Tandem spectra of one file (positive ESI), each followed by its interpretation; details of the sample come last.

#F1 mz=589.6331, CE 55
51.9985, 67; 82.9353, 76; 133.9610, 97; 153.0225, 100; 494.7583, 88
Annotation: Reads as inorganic or metal-containing ion. (p = 0.65). Retention 1803 s.

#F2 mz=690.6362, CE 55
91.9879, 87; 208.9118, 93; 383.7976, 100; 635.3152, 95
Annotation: Reads as inorganic or metal-containing ion. (p = 0.65). Retention 1823 s.

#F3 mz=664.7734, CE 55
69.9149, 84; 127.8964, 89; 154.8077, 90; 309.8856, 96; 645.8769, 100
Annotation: Reads as inorganic or metal-containing ion. (p = 0.65). Retention 1831 s.

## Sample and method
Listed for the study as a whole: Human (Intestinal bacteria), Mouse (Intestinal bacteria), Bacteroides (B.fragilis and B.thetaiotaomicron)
MS platform: Thermo Q-Exactive HF
Preparation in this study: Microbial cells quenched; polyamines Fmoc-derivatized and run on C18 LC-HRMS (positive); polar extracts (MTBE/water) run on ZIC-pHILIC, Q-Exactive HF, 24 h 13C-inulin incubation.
Material: culture medium supernatant
Treatment: 13C-labelled inulin tracer
Time: 24 h
Method: Fmoc-derivatization-LC-HRMS
Project: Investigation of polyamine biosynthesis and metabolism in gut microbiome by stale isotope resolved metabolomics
